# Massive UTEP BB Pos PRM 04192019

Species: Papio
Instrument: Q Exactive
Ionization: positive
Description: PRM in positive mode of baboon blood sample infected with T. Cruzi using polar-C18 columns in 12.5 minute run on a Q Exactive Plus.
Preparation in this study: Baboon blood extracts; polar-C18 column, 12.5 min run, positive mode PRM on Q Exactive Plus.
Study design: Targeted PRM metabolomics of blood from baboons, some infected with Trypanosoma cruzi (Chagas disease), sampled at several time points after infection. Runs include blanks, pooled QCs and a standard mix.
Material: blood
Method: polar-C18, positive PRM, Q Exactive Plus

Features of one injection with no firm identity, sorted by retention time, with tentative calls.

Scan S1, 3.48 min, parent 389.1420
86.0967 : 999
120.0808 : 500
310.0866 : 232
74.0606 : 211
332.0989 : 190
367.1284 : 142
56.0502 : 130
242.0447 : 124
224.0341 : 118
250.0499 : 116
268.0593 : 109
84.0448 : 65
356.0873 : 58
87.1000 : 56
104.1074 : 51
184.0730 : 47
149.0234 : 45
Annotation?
Low-mass fragments fit 104.1074 C5H14NO+, 86.0967 C5H12N+, 84.0448 C4H6NO+, 74.0606 C3H8NO+, 56.0502 C3H6N+.

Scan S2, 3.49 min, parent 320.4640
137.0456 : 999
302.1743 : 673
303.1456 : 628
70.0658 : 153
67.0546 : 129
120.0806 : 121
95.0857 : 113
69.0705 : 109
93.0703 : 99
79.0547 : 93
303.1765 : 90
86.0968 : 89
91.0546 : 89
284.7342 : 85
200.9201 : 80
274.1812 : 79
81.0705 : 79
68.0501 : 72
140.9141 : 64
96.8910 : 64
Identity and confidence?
Low-mass fragments fit 95.0857 C7H11+, 93.0703 C7H9+, 91.0546 C7H7+, 86.0968 C5H12N+, 79.0547 C6H7+, 70.0658 C4H8N+, 69.0705 C5H9+, 67.0546 C5H7+.

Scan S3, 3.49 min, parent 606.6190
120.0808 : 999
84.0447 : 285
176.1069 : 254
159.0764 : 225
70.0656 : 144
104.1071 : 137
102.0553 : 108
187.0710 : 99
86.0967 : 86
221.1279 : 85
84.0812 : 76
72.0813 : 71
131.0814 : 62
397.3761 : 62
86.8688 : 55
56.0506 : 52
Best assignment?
Low-mass fragments fit 104.1071 C5H14NO+, 102.0553 C4H8NO2+, 86.0967 C5H12N+, 84.0812 C5H10N+, 84.0447 C4H6NO+, 72.0813 C4H10N+, 70.0656 C4H8N+, 56.0506 C3H6N+. Formula candidates: C40H80NO2+ (70% of fragment height).

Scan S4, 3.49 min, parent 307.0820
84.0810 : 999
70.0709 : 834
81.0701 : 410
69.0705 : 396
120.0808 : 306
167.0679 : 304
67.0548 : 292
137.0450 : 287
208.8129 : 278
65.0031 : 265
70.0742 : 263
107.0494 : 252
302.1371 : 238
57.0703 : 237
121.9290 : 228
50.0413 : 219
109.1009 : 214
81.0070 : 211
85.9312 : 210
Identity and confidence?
Low-mass fragments fit 84.0810 C5H10N+, 81.0701 C6H9+, 69.0705 C5H9+, 67.0548 C5H7+, 57.0703 C4H9+.

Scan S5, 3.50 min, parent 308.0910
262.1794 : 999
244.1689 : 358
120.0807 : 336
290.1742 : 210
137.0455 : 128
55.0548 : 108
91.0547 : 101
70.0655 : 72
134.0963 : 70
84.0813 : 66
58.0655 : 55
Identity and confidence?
Ion formula probably C17H11N5Na+. This scan alone may not settle the call.

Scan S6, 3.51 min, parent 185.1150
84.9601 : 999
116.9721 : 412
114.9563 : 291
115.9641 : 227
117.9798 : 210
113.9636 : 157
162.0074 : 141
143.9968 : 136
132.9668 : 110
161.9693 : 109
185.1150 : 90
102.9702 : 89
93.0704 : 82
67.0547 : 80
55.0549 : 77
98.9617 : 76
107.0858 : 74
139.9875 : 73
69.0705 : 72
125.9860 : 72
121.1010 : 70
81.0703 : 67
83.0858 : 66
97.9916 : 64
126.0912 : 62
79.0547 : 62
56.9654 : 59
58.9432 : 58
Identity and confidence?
Reads as inorganic or metal-containing ion. This scan alone may not settle the call. Estimated probability 0.78.

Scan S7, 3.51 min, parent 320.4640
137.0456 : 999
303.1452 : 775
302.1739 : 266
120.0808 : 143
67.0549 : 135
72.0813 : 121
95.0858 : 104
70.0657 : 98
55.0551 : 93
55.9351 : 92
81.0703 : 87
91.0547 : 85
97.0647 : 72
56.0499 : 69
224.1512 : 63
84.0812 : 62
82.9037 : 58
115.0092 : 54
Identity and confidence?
Low-mass fragments fit 95.0858 C7H11+, 91.0547 C7H7+, 81.0703 C6H9+, 72.0813 C4H10N+, 70.0657 C4H8N+, 67.0549 C5H7+, 56.0499 C3H6N+, 55.0551 C4H7+.

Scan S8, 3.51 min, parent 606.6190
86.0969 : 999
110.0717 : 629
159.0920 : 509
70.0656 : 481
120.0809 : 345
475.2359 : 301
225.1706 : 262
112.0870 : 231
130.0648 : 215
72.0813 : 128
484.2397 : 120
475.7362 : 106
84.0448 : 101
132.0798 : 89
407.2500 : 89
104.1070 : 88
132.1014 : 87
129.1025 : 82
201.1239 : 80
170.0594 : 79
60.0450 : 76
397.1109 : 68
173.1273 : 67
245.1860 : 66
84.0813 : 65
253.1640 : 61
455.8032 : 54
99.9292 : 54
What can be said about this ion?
Low-mass fragments fit 120.0809 C8H10N+, 104.1070 C5H14NO+, 86.0969 C5H12N+, 84.0813 C5H10N+, 84.0448 C4H6NO+, 72.0813 C4H10N+, 70.0656 C4H8N+, 60.0450 C2H6NO+.

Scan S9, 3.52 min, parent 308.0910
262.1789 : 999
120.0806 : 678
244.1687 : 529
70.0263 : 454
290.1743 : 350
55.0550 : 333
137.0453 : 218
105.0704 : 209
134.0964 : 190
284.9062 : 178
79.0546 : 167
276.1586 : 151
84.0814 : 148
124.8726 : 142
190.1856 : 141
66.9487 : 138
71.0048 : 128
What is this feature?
Ion formula probably C17H11N5Na+. This scan alone may not settle the call.

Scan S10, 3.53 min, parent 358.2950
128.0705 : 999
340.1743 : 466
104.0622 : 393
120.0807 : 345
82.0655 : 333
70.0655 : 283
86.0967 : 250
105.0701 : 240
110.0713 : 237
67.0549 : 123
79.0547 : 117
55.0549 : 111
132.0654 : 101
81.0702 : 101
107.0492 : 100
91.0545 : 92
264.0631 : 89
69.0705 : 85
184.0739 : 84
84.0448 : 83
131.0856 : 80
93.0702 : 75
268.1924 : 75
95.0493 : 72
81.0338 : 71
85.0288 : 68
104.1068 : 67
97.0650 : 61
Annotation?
Ion formula probably C20H40NO4+. This scan alone may not settle the call. Estimated probability 0.79.

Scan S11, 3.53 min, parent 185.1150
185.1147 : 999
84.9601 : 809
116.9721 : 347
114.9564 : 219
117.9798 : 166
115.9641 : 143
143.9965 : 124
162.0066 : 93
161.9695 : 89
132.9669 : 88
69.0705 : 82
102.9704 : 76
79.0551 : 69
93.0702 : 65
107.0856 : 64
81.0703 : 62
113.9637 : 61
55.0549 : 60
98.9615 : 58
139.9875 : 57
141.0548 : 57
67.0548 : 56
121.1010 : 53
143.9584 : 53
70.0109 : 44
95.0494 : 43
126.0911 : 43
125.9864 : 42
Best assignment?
Reads as inorganic or metal-containing ion. This scan alone may not settle the call. Estimated probability 0.78.

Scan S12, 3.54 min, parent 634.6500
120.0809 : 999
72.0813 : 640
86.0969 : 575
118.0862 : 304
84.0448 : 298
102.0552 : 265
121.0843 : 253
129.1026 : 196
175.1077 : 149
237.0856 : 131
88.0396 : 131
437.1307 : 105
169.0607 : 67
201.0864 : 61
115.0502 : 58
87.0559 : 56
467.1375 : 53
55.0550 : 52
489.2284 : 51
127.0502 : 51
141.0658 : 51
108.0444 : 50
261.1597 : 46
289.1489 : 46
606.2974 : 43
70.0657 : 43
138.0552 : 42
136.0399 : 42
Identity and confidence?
Formula candidates: C42H84NO2+ (56% of fragment height). If C42H84NO2+: main product ions: 120.0809 C8H10N+, 72.0813 C4H10N+.

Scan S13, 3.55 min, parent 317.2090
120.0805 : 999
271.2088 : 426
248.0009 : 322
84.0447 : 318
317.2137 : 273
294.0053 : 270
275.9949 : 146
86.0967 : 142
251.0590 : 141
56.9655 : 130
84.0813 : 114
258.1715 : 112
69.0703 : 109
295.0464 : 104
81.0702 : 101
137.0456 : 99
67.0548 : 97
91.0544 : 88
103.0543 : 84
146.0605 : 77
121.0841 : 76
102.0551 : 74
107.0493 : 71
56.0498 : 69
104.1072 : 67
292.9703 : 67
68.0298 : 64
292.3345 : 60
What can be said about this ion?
Low-mass fragments fit 103.0543 C8H7+, 91.0544 C7H7+, 86.0967 C5H12N+, 84.0813 C5H10N+, 84.0447 C4H6NO+, 81.0702 C6H9+, 69.0703 C5H9+, 67.0548 C5H7+.

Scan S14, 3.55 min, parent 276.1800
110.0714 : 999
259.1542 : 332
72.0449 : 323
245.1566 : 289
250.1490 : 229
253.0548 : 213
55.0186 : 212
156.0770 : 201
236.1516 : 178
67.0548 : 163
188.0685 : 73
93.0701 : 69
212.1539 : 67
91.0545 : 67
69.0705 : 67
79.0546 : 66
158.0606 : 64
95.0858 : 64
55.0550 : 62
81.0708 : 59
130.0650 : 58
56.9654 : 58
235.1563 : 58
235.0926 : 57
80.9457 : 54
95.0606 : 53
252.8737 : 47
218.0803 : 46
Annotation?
Precursor loses NH3 to 259.1542. The ion is C13H26NO5+. This scan alone may not settle the call.

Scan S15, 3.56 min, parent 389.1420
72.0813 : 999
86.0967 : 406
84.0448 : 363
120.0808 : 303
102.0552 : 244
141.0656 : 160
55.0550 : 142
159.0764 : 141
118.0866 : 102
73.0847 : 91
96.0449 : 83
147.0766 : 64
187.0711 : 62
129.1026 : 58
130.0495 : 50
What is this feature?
Low-mass fragments fit 118.0866 C5H12NO2+, 102.0552 C4H8NO2+, 86.0967 C5H12N+, 84.0448 C4H6NO+, 72.0813 C4H10N+, 55.0550 C4H7+.
